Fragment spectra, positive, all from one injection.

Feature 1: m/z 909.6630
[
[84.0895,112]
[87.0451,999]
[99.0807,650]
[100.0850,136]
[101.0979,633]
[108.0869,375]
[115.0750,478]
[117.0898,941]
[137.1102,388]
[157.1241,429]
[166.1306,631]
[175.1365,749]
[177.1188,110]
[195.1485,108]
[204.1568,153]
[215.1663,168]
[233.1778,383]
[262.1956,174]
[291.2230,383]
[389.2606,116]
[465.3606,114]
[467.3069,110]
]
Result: By mass alone: 157.1241 C9H17O2+, 87.0451 C4H7O2+. Observed at 573 s.

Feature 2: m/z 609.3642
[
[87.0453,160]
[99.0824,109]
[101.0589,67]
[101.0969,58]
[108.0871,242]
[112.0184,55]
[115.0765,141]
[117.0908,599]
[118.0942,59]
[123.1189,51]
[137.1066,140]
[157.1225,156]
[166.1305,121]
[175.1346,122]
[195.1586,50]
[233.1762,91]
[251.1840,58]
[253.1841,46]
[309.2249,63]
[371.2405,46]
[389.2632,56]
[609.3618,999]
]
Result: By mass alone: 115.0765 C6H11O2+, 87.0453 C4H7O2+. Observed at 574 s.

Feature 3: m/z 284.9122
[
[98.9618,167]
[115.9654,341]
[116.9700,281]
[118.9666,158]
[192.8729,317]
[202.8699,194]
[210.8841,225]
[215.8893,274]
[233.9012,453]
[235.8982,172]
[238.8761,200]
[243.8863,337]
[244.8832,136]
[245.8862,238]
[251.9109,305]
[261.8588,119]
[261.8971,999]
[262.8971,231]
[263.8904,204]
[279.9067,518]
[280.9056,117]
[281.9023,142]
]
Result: Reads as inorganic or metal-containing ion. A better scan would help confirm this. Estimated probability 0.77. Observed at 576 s.

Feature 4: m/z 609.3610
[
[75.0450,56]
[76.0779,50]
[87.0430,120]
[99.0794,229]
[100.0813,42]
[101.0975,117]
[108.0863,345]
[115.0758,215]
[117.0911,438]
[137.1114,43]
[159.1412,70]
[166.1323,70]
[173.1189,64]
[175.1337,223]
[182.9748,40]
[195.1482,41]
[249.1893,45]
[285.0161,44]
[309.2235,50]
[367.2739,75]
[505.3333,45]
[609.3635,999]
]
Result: By mass alone: 101.0975 C6H13O+, 75.0450 C3H7O2+. Observed at 576 s.

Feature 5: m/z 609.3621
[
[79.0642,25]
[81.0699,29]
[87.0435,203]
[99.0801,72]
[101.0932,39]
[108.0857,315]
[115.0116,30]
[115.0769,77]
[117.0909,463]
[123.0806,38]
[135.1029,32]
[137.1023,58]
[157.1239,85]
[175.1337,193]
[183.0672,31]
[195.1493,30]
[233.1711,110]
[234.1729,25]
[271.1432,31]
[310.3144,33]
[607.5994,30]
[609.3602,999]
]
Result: By mass alone: 157.1239 C9H17O2+, 115.0769 C6H11O2+, 87.0435 C4H7O2+, 81.0699 C6H9+. Observed at 577 s.

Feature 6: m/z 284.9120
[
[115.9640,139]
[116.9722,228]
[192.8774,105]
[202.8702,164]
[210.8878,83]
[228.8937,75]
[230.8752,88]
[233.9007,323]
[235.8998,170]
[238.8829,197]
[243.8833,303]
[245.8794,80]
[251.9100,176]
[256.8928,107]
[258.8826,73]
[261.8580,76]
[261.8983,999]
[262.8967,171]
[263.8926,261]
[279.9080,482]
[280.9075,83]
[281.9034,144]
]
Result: Reads as inorganic or metal-containing ion. A better scan would help confirm this. Estimated probability 0.75. Observed at 577 s.

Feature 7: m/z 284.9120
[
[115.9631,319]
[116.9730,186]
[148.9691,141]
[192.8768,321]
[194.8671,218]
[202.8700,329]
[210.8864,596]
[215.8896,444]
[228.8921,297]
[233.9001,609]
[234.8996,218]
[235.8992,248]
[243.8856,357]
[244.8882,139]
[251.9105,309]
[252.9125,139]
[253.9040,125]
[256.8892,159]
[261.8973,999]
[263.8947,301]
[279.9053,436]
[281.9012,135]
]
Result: Reads as inorganic or metal-containing ion. A better scan would help confirm this. Estimated probability 0.78. Observed at 578 s.

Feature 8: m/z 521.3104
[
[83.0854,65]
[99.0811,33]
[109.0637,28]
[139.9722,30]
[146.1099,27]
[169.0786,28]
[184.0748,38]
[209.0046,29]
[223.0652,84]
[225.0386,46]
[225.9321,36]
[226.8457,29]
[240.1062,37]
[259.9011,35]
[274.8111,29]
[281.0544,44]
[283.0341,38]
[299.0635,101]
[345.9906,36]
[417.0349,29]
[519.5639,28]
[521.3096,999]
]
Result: By mass alone: 83.0854 C6H11+. Observed at 579 s.

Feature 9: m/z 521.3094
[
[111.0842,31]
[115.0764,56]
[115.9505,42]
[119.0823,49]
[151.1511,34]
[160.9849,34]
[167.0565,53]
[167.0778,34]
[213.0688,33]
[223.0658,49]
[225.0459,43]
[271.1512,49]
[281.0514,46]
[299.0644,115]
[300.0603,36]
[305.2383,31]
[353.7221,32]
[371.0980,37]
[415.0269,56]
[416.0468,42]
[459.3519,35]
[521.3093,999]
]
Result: By mass alone: 115.0764 C6H11O2+. Observed at 580 s.

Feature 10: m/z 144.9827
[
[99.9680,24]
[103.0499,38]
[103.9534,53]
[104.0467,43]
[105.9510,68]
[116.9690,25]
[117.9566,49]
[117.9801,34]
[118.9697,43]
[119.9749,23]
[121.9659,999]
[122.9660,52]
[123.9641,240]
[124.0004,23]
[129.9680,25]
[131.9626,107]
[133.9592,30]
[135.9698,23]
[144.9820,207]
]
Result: Reads as inorganic or metal-containing ion. Estimated probability 0.80. Observed at 580 s.

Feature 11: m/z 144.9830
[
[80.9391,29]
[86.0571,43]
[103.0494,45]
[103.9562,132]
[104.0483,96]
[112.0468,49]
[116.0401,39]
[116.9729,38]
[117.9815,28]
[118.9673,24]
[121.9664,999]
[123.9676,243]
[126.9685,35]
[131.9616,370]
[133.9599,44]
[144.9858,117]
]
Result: Reads as inorganic or metal-containing ion. Estimated probability 0.80. Observed at 581 s.

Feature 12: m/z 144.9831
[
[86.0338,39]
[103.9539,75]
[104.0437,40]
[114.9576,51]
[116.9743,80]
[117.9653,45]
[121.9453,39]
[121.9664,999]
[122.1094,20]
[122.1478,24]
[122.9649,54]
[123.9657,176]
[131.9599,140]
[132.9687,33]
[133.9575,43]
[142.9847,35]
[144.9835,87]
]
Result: Reads as inorganic or metal-containing ion. Estimated probability 0.80. Observed at 582 s.

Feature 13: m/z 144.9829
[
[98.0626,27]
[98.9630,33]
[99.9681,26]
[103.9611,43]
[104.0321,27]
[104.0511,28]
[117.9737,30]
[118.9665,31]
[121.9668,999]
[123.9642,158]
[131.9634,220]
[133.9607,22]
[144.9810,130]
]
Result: Reads as inorganic or metal-containing ion. Estimated probability 0.80. Observed at 583 s.

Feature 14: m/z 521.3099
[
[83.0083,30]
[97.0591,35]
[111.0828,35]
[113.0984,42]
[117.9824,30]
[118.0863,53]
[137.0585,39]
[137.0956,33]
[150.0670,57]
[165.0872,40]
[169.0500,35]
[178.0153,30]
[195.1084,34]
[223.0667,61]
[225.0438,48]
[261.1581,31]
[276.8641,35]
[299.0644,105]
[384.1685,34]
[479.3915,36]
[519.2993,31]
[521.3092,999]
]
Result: Reads as siloxane background ion. A better scan would help confirm this. Estimated probability 0.91. Observed at 585 s.

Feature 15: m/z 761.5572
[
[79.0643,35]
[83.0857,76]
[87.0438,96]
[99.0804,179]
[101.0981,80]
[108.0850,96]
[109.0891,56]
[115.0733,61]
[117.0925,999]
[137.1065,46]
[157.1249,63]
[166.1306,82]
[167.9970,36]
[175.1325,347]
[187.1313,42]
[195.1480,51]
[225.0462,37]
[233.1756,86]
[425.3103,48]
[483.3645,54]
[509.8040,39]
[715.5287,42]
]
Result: By mass alone: 117.0925 C6H13O2+, 87.0438 C4H7O2+, 83.0857 C6H11+. Observed at 585 s.

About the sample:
Species: Homo sapiens
MS platform: maXis
Run details: extract: ethanol extraction; recent antibiotic use: <1 month; material: stool
Project: CMI - UVA Fecal Metabolomics 10.11.2018
Keywords: CMI, GNPS, Fecal, Metabolomics
Accession: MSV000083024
